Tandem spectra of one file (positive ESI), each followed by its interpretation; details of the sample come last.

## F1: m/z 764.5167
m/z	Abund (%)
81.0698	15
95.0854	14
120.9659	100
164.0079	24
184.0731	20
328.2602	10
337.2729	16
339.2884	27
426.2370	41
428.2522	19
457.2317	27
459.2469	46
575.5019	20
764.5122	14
Best ion formula, uncertain: C41H76NNaO8P+. RT 12.0 min.
Peak formulas, by exact mass: m/z 764.5122 C41H76NNaO8P+ (precursor); m/z 459.2469 C21H41NaO7P+; m/z 457.2317 C21H39NaO7P+; m/z 428.2522 C20H40NNaO5P+; m/z 426.2370 C20H38NNaO5P+; m/z 339.2884 C21H39O3+; m/z 337.2729 C21H37O3+; m/z 328.2602 C20H35NNaO+; m/z 164.0079 C2H8NNaO4P+; m/z 95.0854 C7H11+; m/z 81.0698 C6H9+

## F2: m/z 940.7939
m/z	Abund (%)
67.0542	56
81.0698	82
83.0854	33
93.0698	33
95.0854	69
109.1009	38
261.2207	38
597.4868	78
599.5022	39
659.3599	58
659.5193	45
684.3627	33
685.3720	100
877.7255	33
Small ions: 109.1009 C8H13+, 95.0854 C7H11+, 93.0698 C7H9+, 83.0854 C6H11+, 81.0698 C6H9+, 67.0542 C5H7+. RT 12.1 min.

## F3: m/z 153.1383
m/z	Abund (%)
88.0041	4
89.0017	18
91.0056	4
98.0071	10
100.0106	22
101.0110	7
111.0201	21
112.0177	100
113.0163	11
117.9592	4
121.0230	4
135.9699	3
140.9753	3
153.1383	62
Composition C9H17N2+; not identified further. Another ion of the same compound would help confirm this. Some main peaks are unassigned, so the spectrum may be mixed. RT 12.1 min.

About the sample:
Organism or sample type: Alternaria
Acquired on: Q Exactive
Preparation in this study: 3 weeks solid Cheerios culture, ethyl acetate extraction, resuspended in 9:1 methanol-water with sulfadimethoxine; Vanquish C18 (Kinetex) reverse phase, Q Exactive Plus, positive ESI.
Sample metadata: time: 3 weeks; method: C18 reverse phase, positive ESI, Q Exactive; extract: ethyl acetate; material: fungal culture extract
Study: Chemical and Genetic Fungal Diversity
Accession: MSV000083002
